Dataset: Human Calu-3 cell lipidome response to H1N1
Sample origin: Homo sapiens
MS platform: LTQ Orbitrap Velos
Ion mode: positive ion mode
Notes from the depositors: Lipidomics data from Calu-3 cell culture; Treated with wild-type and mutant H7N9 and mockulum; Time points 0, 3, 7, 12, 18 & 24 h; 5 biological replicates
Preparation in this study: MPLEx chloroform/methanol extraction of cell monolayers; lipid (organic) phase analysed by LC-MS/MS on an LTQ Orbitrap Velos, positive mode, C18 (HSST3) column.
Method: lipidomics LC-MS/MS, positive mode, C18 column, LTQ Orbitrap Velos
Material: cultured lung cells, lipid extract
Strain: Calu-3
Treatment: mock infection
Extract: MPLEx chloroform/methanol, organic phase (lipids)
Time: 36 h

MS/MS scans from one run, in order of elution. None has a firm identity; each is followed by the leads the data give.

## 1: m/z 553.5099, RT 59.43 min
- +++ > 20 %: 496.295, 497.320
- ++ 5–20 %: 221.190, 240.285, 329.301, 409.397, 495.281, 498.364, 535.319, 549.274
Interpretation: Ion formula probably C35H67O4+. What was isolated is the M+2 isotope of that ion.

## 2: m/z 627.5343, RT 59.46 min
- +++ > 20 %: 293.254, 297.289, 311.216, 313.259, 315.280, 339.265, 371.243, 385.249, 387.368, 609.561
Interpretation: Ion formula C41H71O4+; adduct and structure open. A better scan would help confirm this.

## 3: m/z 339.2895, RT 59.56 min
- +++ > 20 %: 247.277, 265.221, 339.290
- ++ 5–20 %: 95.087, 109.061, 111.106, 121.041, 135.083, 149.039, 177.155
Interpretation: Ion formula C21H39O3+; adduct and structure open. A better scan would help confirm this. Some main peaks are unassigned, so the spectrum may be mixed.

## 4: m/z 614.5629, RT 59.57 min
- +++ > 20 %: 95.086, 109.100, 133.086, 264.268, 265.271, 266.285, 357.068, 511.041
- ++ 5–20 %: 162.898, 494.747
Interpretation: Ion formula probably C37H74NO5+. What was isolated is the M+2 isotope of that ion.

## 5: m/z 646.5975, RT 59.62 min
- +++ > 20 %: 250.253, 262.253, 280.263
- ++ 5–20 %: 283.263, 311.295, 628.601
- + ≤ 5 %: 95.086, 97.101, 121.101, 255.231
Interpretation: Ranked ion formulas (unconfirmed): C38H80NO6+ (85% of fragment height). Top candidate: [M+NH4]+ of C38H76O6. Under C38H80NO6+: fragment formulas: 311.295 C20H39O2+, 283.263 C18H35O2+, 280.263 C18H34NO+, 262.253 C18H32N+, 250.253 C17H32N+, 121.101 C9H13+, 97.101 C7H13+, 95.086 C7H11+. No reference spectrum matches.

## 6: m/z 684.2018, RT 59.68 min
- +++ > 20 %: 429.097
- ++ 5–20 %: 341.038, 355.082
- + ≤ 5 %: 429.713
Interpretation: Reads as siloxane background ion. A better scan would help confirm this.

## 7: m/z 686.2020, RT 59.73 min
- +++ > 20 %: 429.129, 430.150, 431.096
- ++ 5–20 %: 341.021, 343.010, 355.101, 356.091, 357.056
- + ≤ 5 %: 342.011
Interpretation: Reads as siloxane background ion. A better scan would help confirm this.

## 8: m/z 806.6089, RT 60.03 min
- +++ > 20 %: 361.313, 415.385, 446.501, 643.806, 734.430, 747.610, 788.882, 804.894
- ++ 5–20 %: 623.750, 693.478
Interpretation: Ion formula C47H85NO7P+; adduct and structure open. A better scan would help confirm this.
